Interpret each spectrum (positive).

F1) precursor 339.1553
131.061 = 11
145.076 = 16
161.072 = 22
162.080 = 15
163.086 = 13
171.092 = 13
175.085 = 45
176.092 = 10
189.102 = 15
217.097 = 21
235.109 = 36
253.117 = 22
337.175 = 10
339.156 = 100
Ion formula probably C16H23N2O6+. tR 117 s.
Assigned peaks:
  131.061 C8H7N2+
  145.076 C9H9N2+
  161.072 C9H9N2O+
  162.080 C9H10N2O+•
  163.086 C9H11N2O+
  171.092 C11H11N2+
  175.085 C10H11N2O+
  176.092 C7H14NO4+
  189.102 C11H13N2O+
  217.097 C12H13N2O2+
  235.109 C12H15N2O3+
  253.117 C12H17N2O4+ (C4H6O2 lost)
  339.156 C16H23N2O6+ precursor

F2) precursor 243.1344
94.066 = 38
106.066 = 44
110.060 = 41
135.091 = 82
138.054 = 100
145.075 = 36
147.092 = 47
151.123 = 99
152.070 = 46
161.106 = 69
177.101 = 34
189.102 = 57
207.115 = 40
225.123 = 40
Ion formula probably C11H19N2O4+. tR 160 s.
Assigned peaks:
  94.066 C6H8N+
  110.060 C6H8NO+
  138.054 C7H8NO2+
  145.075 C9H9N2+ (C2H10O4 lost)
  151.123 C9H15N2+ (C2H4O4 lost)
  152.070 C8H10NO2+ (C3H9NO2 lost)
  177.101 C10H13N2O+ (CH6O3 lost)
  189.102 C11H13N2O+ (3 H2O lost)
  225.123 C11H17N2O3+ (H2O lost)

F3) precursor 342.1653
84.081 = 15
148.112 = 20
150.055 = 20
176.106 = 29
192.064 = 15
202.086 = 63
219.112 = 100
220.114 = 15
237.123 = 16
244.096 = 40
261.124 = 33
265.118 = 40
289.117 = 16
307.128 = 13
Ion formula probably C15H24N3O6+. tR 123 s.
Assigned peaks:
  84.081 C5H10N+
  148.112 C10H14N+
  150.055 C8H8NO2+
  176.106 C11H14NO+
  192.064 C10H10NO3+
  202.086 C12H12NO2+
  219.112 C12H15N2O2+
  237.123 C12H17N2O3+
  244.096 C14H14NO3+ (CH10N2O3 lost)
  261.124 C14H17N2O3+ (CH7NO3 lost)
  265.118 C13H17N2O4+ (C2H7NO2 lost)
  289.117 C15H17N2O4+ (2 H2O + NH3 lost)
  307.128 C15H19N2O5+ (H2O + NH3 lost)

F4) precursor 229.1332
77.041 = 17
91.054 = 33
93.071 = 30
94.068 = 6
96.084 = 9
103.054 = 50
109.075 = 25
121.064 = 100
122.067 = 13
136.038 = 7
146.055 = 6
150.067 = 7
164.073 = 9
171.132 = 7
Likely formula C14H16N2O ([M+H]+, ion C14H17N2O+). tR 158 s.
Assigned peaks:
  91.054 C7H7+
  93.071 C7H9+
  103.054 C8H7+
  109.075 C6H9N2+
  121.064 C8H9O+

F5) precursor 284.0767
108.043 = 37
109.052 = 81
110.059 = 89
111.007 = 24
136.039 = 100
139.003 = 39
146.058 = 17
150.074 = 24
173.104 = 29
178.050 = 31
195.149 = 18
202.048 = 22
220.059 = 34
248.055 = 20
Likely formula C12H13NO7 ([M+H]+, ion C12H14NO7+). tR 163 s.
Assigned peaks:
  108.043 C6H6NO+
  109.052 C6H7NO+•
  110.059 C6H8NO+
  111.007 C5H3O3+
  136.039 C7H6NO2+
  178.050 C9H8NO3+
  202.048 C8H10O6+•
  220.059 C11H10NO4+ (CH2O2 + H2O lost)
  248.055 C12H10NO5+ (2 H2O lost)

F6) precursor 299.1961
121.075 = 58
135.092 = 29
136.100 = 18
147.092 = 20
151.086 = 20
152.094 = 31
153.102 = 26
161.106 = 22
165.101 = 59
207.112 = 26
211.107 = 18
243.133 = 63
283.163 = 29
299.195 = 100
Ion formula probably C15H27N2O4+. tR 146 s.
Assigned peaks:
  136.100 C8H12N2+•
  151.086 C8H11N2O+
  152.094 C8H12N2O+•
  153.102 C8H13N2O+
  161.106 C10H13N2+
  211.107 C10H15N2O3+ (C5H12O lost)
  243.133 C11H19N2O4+ (C4H8 lost)
  299.195 C15H27N2O4+ precursor

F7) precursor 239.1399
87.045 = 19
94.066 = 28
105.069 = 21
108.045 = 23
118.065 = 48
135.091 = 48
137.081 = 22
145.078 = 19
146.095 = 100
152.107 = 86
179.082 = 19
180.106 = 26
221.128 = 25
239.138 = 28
Ion formula probably C12H19N2O3+. tR 151 s.
Assigned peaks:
  87.045 C4H7O2+
  94.066 C6H8N+
  105.069 C8H9+
  108.045 C6H6NO+
  118.065 C8H8N+
  152.107 C9H14NO+ (C3H5NO2 lost)
  179.082 C9H11N2O2+ (C3H8O lost)
  221.128 C12H17N2O2+ (H2O lost)
  239.138 C12H19N2O3+ precursor

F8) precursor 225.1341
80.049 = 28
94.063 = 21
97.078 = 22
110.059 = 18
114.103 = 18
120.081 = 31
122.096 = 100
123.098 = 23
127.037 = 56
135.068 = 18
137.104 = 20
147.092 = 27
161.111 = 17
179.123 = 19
Ion formula probably C10H17N4O2+. The call may need more than this one scan. tR 147 s.
Assigned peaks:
  80.049 C5H6N+
  110.059 C6H8NO+
  114.103 C5H12N3+
  120.081 C8H10N+
  122.096 C8H12N+
  127.037 C4H5N3O2+•
  135.068 C8H9NO+•

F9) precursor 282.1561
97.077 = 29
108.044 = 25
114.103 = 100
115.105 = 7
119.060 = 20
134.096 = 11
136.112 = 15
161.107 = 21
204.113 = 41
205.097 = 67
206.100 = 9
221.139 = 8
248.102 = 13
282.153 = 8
Low-mass fragments fit 161.107 C10H13N2+, 136.112 C9H14N+, 119.060 C7H7N2+, 97.077 C5H9N2+. Candidate ion formulas, none certain: C12H20N5O3+, score 0.19. tR 132 s.

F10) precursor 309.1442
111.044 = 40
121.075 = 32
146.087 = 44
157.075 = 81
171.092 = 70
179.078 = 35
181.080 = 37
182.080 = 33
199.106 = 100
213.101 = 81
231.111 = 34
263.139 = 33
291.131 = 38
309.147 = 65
Likely formula C15H20N2O5 ([M+H]+, ion C15H21N2O5+). tR 166 s.
Assigned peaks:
  111.044 C6H7O2+
  121.075 C7H9N2+
  157.075 C10H9N2+
  171.092 C11H11N2+
  182.080 C9H12NO3+
  213.101 C13H13N2O+ (C2H8O4 lost)
  231.111 C13H15N2O2+ (C2H6O3 lost)
  263.139 C14H19N2O3+ (CH2O2 lost)
  309.147 C15H21N2O5+ precursor

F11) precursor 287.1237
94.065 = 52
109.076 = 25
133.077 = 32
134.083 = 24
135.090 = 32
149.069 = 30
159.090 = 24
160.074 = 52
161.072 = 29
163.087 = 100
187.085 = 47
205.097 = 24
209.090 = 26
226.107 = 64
Ion formula probably C12H19N2O6+. tR 144 s.
Assigned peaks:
  94.065 C6H8N+
  109.076 C6H9N2+
  133.077 C8H9N2+
  134.083 C8H10N2+•
  163.087 C9H11N2O+
  187.085 C11H11N2O+
  205.097 C11H13N2O2+ (CH6O4 lost)
  226.107 C11H16NO4+ (CH3NO2 lost)

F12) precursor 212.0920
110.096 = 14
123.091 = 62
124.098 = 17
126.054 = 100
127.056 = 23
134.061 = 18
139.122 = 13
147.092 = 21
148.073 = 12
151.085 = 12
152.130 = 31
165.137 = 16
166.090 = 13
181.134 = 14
Likely formula C10H13NO4 ([M+H]+, ion C10H14NO4+). tR 126 s.

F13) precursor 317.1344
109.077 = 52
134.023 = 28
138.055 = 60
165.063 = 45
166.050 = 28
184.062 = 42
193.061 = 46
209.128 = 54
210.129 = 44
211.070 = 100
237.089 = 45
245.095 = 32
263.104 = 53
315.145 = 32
Mass differences fit 3 H2O to 263.104. Low-mass fragments fit 109.077 C6H9N2+. tR 139 s.

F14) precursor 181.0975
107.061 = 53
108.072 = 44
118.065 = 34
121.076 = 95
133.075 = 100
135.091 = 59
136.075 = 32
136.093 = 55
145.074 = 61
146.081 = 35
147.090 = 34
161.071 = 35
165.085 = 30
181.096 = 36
Composition C9H13N2O2+; not identified further. tR 117 s.

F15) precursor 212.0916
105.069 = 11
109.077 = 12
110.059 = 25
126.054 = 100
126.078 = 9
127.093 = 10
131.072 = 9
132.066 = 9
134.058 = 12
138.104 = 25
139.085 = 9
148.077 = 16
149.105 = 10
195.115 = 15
Ion formula probably C10H14NO4+. tR 121 s.
Assigned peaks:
  105.069 C8H9+
  110.059 C6H8NO+
  126.054 C6H8NO2+ (C4H6O2 lost)
  132.066 C5H10NO3+ (C5H4O lost)
  148.077 C9H10NO+ (CH2O2 + H2O lost)

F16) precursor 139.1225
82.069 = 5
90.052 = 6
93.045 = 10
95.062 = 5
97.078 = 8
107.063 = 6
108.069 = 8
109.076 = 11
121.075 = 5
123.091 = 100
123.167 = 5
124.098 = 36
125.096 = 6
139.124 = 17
Low-mass fragments fit 123.091 C7H11N2+, 109.076 C6H9N2+. tR 162 s.

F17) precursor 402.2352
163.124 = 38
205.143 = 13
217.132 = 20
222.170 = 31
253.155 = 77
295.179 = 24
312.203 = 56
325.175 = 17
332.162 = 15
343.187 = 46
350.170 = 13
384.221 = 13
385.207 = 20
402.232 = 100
Likely formula C17H31N5O6 ([M+H]+, ion C17H32N5O6+). tR 168 s.
Assigned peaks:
  163.124 C10H15N2+
  205.143 C10H21O4+
  253.155 C13H21N2O3+
  312.203 C14H26N5O3+ (C3H6O3 lost)
  325.175 C16H25N2O5+ (CH7N3O lost)
  343.187 C16H27N2O6+ (CH5N3 lost)
  384.221 C17H30N5O5+ (H2O lost)
  385.207 C17H29N4O6+ (NH3 lost)
  402.232 C17H32N5O6+ precursor

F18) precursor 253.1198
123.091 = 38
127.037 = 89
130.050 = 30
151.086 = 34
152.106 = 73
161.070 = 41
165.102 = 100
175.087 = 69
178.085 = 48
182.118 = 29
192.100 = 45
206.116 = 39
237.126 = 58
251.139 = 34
Ion formula probably C12H17N2O4+. This scan alone may not settle the call. tR 130 s.
Assigned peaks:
  123.091 C7H11N2+
  130.050 C5H8NO3+
  151.086 C8H11N2O+
  152.106 C9H14NO+
  161.070 C9H9N2O+ (C3H8O3 lost)
  165.102 C9H13N2O+ (C3H4O3 lost)
  175.087 C10H11N2O+ (C2H6O3 lost)
  178.085 C10H12NO2+ (C2H5NO2 lost)
  182.118 C10H16NO2+ (C2HNO2 lost)
  192.100 C11H14NO2+ (CH3NO2 lost)

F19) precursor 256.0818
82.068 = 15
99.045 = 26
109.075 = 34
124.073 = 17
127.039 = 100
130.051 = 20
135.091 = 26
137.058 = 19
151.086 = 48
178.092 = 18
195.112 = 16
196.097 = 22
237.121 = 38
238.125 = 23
Ion formula probably C11H14NO6+. Much of the strong signal is not assigned to this ion. tR 129 s.

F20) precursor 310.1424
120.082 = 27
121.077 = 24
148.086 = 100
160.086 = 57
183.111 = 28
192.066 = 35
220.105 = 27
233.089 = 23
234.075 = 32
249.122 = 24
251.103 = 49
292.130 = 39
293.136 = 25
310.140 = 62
Mass differences fit H2O to 292.130. Low-mass fragments fit 120.082 C8H10N+. tR 141 s.

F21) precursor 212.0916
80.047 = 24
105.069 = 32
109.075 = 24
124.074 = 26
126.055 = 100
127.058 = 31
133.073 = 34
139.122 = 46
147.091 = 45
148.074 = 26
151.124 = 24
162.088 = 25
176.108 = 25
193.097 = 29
Likely formula C10H13NO4 ([M+H]+, ion C10H14NO4+). Much of the strong signal is not assigned to this ion. tR 124 s.

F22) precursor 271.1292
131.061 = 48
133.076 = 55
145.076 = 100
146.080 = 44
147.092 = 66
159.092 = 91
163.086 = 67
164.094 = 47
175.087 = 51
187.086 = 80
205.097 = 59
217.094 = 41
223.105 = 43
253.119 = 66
Tentatively OCC(O)C=Cc1cnc(CC(O)C(O)CO)cn1 or a related isomer (C12H18N2O5, [M+H]+). tR 164 s.
Assigned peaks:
  131.061 C8H7N2+
  133.076 C8H9N2+
  145.076 C9H9N2+
  159.092 C10H11N2+
  163.086 C9H11N2O+
  164.094 C9H12N2O+•
  175.087 C10H11N2O+ (C2H8O4 lost)
  187.086 C11H11N2O+ (CH8O4 lost)
  205.097 C11H13N2O2+ (CH6O3 lost)
  253.119 C12H17N2O4+ (H2O lost)
Candidates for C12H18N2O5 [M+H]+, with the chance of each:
  OCC(O)C=Cc1cnc(CC(O)C(O)CO)cn1, p=0.21
  other, p=0.79

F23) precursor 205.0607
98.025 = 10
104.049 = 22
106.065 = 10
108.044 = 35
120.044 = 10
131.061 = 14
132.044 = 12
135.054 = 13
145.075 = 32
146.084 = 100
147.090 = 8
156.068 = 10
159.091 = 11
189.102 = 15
Ion formula probably C10H9N2O3+. The call may need more than this one scan. tR 158 s.

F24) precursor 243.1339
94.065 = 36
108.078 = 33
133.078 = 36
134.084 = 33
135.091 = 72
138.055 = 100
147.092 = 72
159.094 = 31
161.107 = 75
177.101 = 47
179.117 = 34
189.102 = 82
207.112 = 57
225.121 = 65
Ion formula probably C11H19N2O4+. tR 158 s.
Assigned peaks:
  94.065 C6H8N+
  134.084 C8H10N2+•
  138.055 C7H8NO2+
  161.107 C10H13N2+ (CH6O4 lost)
  177.101 C10H13N2O+ (CH6O3 lost)
  179.117 C10H15N2O+ (CH2O2 + H2O lost)
  189.102 C11H13N2O+ (3 H2O lost)
  207.112 C11H15N2O2+ (2 H2O lost)

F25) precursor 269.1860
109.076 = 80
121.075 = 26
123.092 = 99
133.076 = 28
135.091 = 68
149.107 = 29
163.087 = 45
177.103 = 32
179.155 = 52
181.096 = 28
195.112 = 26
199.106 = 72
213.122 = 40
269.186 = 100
Mass differences fit C4H8 to 213.122. Candidate ion formulas, none certain: C14H25N2O3+, score 0.51. If right, neutral C14H24N2O3, [M+H]+. Under C14H25N2O3+: peaks explained: 213.122 C10H17N2O3+, 199.106 C9H15N2O3+, 195.112 C10H15N2O2+, 181.096 C9H13N2O2+, 179.155 C11H19N2+, 149.107 C9H13N2+, 133.076 C8H9N2+, 123.092 C7H11N2+, 121.075 C7H9N2+, 109.076 C6H9N2+. tR 140 s.

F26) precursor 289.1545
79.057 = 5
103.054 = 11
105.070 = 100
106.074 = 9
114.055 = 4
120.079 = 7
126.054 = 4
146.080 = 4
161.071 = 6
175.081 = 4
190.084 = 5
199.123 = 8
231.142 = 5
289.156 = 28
Likely formula C16H20N2O3 ([M+H]+, ion C16H21N2O3+). tR 159 s.
Assigned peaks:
  103.054 C8H7+
  105.070 C8H9+
  114.055 C5H8NO2+
  126.054 C6H8NO2+
  146.080 C6H12NO3+
  161.071 C9H9N2O+
  199.123 C13H15N2+ (C3H6O3 lost)
  289.156 C16H21N2O3+ precursor

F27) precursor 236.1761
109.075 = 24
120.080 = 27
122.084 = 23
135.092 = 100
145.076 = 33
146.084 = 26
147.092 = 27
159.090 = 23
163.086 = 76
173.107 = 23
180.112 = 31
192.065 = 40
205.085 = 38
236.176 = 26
No confident match or formula. tR 130 s.

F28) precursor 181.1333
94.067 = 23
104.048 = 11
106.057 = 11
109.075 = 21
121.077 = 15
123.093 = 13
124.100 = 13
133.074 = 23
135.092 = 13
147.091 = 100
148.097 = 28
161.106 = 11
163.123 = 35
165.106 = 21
Likely formula C10H16N2O ([M+H]+, ion C10H17N2O+). This scan alone may not settle the call. tR 155 s.
Assigned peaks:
  104.048 C7H6N+ (C3H11NO lost)
  109.075 C6H9N2+ (C4H8O lost)
  163.123 C10H15N2+ (H2O lost)

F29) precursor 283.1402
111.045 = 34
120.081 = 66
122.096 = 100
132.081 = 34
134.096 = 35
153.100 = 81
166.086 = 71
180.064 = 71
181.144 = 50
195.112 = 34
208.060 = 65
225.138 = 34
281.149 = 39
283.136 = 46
Low-mass fragments fit 134.096 C9H12N+, 132.081 C9H10N+, 122.096 C8H12N+, 120.081 C8H10N+. tR 140 s.

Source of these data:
Sample origin: Solanum tuberosum
Acquired on: maXis Impact
This injection: flesh color: White; treatment: Chips; method: C18 reversed-phase, positive polarity, maXis Impact; strain: Russet Burbank; material: potato tuber
Study: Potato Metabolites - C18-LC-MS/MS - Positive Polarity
Keywords: Potato metabolites
Accession: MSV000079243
